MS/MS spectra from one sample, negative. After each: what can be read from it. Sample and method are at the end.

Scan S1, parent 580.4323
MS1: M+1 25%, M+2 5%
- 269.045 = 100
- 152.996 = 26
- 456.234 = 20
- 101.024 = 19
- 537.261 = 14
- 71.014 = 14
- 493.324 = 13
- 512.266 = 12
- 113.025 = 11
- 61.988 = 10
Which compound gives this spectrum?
Low-mass fragments fit 113.025 C5H5O3-, 101.024 C4H5O3-, 71.014 C3H3O2-. RT 236 s. Collision energy 30.

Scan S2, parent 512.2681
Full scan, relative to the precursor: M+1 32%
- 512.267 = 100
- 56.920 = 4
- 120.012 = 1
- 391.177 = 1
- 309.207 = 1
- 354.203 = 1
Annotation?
Tentative composition C26H42NO7S-. Another ion of the same compound would help confirm this. RT 236 s. Collision energy 30.

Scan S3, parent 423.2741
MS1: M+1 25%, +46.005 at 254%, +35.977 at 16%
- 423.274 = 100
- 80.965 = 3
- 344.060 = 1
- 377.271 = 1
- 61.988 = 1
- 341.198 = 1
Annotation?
Tentative composition C24H39O6-. RT 237 s. Collision energy 30.

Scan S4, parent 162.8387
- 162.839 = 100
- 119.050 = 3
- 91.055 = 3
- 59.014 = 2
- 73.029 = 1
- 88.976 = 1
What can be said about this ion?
Not annotated. RT 237 s. Collision energy 30.

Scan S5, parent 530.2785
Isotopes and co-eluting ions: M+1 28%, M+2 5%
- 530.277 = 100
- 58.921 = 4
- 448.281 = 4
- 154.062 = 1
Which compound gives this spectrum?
Tentative composition C26H44NO8S-. This scan alone may not settle the call. RT 237 s. Collision energy 30.

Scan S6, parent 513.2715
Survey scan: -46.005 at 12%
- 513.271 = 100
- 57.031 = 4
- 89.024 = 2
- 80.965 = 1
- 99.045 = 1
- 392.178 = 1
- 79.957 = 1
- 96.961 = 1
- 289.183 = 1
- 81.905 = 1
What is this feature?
Low-mass fragments fit 99.045 C5H7O2-, 89.024 C3H5O3-. Commonly read as 89.024 (lactate), though other structures fit. RT 237 s. Collision energy 30.

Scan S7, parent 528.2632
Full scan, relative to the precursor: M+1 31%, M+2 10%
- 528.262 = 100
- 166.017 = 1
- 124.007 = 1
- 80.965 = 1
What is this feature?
Tentative composition C26H42NO8S-. (p = 0.55). RT 237 s. Collision energy 30.
Possible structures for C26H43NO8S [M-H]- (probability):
- 26% CC(C=CC(=O)NCCS(=O)(=O)O)C1CCC2C3C(O)C(O)C4CC(O)CCC4(C)C3CC(O)C12C
- 74% other
Peak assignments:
- 80.965 HO3S-
- 124.007 C2H6NO3S-
- 166.017 C4H8NO4S-
- 528.262 precursor

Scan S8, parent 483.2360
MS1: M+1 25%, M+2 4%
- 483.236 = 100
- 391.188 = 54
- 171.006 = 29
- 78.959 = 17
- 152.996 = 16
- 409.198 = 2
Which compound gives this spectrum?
C21H40O10P-; most likely C21H41O10P as [M-H]-. No structure assigned. (p = 0.80). RT 238 s. Collision energy 30.
Peak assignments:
- 78.959 O3P-
- 152.996 C3H6O5P-
- 171.006 C3H8O6P-
- 391.188 C18H32O7P- (C3H8O3 lost)
- 409.198 C18H34O8P- (C3H6O2 lost)
- 483.236 precursor

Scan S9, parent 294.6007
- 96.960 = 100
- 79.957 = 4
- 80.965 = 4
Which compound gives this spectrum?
Likely inorganic or metal-containing ion. This scan alone may not settle the call. (p = 0.78). RT 238 s. Collision energy 30.

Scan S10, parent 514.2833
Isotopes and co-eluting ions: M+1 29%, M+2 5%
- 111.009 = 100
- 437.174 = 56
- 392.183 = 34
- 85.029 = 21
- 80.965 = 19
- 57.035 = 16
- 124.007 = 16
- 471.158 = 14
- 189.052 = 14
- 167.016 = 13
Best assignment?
Tentative composition C26H44NO7S-. Likely class: Steroids and steroid derivatives. (p = 0.80). RT 239 s. Collision energy 30.
Possible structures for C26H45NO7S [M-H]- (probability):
- 7% CC(CCC(=O)NCCS(=O)(=O)O)C1CCC2C3(O)CCC4CC(O)CCC4(C)C3CC(O)C12C
- 6% CC(CCC(=O)NCCS(=O)(=O)O)C1CCC2C3CC(O)C4CC(O)CCC4(C)C3CC(O)C12C
- 87% other
Peak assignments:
- 57.035 C3H5O-
- 80.965 HO3S-
- 85.029 C4H5O2-
- 111.009 C5H3O3-
- 124.007 C2H6NO3S-
- 167.016 C8H7O2S-

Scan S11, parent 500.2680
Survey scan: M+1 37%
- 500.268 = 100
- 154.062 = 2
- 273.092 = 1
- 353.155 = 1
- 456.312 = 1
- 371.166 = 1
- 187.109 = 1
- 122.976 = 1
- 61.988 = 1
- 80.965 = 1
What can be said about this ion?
Tentative composition C25H42NO7S-. This scan alone may not settle the call. RT 239 s. Collision energy 30.

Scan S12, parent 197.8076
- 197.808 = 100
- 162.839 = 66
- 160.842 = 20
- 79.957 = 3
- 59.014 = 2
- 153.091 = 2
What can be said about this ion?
Likely inorganic or metal-containing ion. (p = 0.80). RT 239 s. Collision energy 30.

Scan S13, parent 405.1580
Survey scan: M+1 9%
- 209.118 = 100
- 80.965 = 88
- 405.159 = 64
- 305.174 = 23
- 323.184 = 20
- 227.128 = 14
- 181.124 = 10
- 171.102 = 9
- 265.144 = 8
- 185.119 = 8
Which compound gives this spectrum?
Tentative composition C18H29O8S-. (p = 0.51). RT 239 s. Collision energy 30.
Peak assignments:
- 80.965 HO3S-
- 171.102 C9H15O3-
- 181.124 C11H17O2-
- 185.119 C10H17O3-
- 209.118 C12H17O3-
- 227.128 C12H19O4-
- 265.144 C15H21O4-
- 405.159 precursor

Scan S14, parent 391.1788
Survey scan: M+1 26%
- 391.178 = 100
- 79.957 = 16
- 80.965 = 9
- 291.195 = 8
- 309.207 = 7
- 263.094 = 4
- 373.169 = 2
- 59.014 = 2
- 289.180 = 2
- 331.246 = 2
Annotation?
Tentative composition C18H31O7S-. Another ion of the same compound would help confirm this. (p = 0.89). RT 240 s. Collision energy 30.
Peak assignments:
- 59.014 C2H3O2-
- 80.965 HO3S-
- 289.180 C18H25O3-
- 309.207 C18H29O4- (H2O3S lost)
- 373.169 C18H29O6S- (H2O lost)
- 391.178 precursor

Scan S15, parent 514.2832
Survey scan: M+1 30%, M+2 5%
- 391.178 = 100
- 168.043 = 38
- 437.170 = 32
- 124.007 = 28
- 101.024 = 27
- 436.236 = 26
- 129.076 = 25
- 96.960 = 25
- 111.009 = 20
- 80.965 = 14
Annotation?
Tentative composition C26H44NO7S-. (p = 0.79). RT 240 s. Collision energy 30.
Peak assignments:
- 80.965 HO3S-
- 96.960 HO4S-
- 101.024 C4H5O3-
- 111.009 C5H3O3-
- 124.007 C2H6NO3S-
- 168.043 C8H8O4-•
- 391.178 C18H31O7S-
- 436.236 C20H38NO7S- (C6H6 lost)

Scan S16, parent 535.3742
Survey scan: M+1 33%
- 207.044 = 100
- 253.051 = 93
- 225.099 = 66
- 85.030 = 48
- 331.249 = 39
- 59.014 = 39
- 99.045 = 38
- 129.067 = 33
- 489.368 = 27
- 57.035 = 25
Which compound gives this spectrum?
Tentative composition C30H51N2O6-. (p = 0.62). RT 240 s. Collision energy 30.
Peak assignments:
- 57.035 C3H5O-
- 59.014 C2H3O2-
- 85.030 C4H5O2-
- 99.045 C5H7O2-
- 129.067 C5H9N2O2-
- 253.051 C15H9O4-
- 331.249 C18H35O5-
- 489.368 C29H49N2O4- (CH2O2 lost)

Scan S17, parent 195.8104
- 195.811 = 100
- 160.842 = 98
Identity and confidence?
Likely inorganic or metal-containing ion. This scan alone may not settle the call. (p = 0.78). RT 240 s. Collision energy 30.

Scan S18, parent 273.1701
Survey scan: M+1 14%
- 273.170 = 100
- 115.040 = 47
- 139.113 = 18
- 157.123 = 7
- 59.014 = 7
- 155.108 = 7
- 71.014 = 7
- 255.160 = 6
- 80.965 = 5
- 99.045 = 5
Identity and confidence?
A weak lead: FA 14:1;O3, C14H26O5, [M-H]-. (p = 0.64). RT 241 s. Collision energy 30.
Peak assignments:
- 59.014 C2H3O2-
- 71.014 C3H3O2-
- 99.045 C5H7O2-
- 115.040 C5H7O3-
- 139.113 C9H15O-
- 155.108 C9H15O2-
- 157.123 C9H17O2-
- 255.160 C14H23O4- (H2O lost)
- 273.170 precursor

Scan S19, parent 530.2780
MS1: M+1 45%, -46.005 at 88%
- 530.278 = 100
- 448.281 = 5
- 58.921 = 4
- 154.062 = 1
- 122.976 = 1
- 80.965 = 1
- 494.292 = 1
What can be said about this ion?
Tentative composition C26H44NO8S-. This scan alone may not settle the call. RT 241 s. Collision energy 30.

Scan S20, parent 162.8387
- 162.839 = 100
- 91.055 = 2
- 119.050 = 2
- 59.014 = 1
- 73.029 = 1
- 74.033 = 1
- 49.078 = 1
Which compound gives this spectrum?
Not annotated. RT 242 s. Collision energy 30.

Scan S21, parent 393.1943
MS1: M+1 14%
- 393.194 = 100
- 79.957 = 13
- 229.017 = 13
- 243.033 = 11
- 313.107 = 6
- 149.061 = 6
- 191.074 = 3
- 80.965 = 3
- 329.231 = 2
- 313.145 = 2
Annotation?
Tentative composition C18H33O7S-. This scan alone may not settle the call. RT 242 s. Collision energy 30.

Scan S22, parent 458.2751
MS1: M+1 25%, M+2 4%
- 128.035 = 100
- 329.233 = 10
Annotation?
C23H40NO8-; most likely C23H41NO8 as [M-H]-. No structure assigned. Likely class: Carboxylic acids and derivatives. (p = 0.85). RT 243 s. Collision energy 30.
Peak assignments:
- 128.035 C5H6NO3-
- 329.233 C18H33O5-

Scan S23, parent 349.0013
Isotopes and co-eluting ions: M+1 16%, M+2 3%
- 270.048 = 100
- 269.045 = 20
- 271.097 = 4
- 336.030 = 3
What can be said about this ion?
Tentative composition C15H9O8S-. Some main peaks are unassigned, so the spectrum may be mixed. RT 243 s. Collision energy 30.

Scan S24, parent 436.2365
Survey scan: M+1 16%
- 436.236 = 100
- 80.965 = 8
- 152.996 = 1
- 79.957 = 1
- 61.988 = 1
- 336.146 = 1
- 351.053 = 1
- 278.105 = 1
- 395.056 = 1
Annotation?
Tentative composition C20H38NO7S-. Another ion of the same compound would help confirm this. (p = 0.70). RT 243 s. Collision energy 30.
Peak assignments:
- 80.965 HO3S-
- 278.105 C11H20NO5S-
- 436.236 precursor

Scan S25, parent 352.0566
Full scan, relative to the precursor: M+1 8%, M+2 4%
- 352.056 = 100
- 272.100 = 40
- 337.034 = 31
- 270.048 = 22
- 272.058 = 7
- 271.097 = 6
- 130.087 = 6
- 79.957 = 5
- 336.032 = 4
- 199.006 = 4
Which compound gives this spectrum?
Composition C16H15O7S-; not identified further. What was isolated is the M+1 isotope of that ion. RT 243 s. Collision energy 30.

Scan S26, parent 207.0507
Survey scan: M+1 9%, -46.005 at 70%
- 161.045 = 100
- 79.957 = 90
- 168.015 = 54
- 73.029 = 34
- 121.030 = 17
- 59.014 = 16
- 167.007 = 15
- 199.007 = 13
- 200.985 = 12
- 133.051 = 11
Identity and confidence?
Composition C7H11O7-; not identified further. Some main peaks are unassigned, so the spectrum may be mixed. RT 243 s. Collision energy 30.

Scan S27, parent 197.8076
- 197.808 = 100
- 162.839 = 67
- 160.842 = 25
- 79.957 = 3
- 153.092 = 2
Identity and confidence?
Likely inorganic or metal-containing ion. This scan alone may not settle the call. (p = 0.78). RT 244 s. Collision energy 30.

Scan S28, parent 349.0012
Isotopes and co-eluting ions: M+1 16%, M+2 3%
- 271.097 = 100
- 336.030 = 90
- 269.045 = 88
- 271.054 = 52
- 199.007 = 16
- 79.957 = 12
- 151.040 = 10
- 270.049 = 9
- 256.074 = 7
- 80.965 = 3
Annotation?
C15H9O8S-; most likely C15H10O8S as [M-H]-. No structure assigned. Some main peaks are unassigned, so the spectrum may be mixed. RT 244 s. Collision energy 30.

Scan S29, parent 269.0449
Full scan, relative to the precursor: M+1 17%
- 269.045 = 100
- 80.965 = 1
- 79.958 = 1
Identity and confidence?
Composition C15H9O5-; not identified further. May be an in-source fragment. RT 244 s. Collision energy 30.

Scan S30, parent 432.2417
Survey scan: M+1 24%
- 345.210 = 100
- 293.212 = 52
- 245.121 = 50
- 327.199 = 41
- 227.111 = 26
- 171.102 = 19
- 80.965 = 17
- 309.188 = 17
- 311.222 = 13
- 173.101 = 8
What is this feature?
Tentative composition C21H38NO6S-. (p = 0.51). RT 244 s. Collision energy 30.
Peak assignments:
- 80.965 HO3S-
- 171.102 C9H15O3-
- 173.101 C9H17OS-
- 227.111 C12H19O2S-
- 245.121 C12H21O3S-
- 293.212 C18H29O3-
- 309.188 C18H29O2S-
- 311.222 C18H31O4-
- 327.199 C18H31O3S-
- 345.210 C18H33O4S- (C3H5NO2 lost)

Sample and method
Organism: Mus musculus
MS platform: Thermo Orbitrap Exploris 120
Preparation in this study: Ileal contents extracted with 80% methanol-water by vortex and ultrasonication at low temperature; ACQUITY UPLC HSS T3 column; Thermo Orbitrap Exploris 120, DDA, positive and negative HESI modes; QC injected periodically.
Study design: Young mice were gavaged with sodium fluoride at low or high dose or with saline for 8 weeks to test how fluoride affects the intestinal barrier and gut microbiota. Ileal contents were profiled by untargeted metabolomics to link metabolite changes to barrier and cytoskeleton effects.
Dose: 24 mg/kg
Treatment: sodium fluoride (gavage)
Time: 8 weeks
Extract: 80% methanol-water
Strain: C57BL/6J
Material: ileal contents
Title: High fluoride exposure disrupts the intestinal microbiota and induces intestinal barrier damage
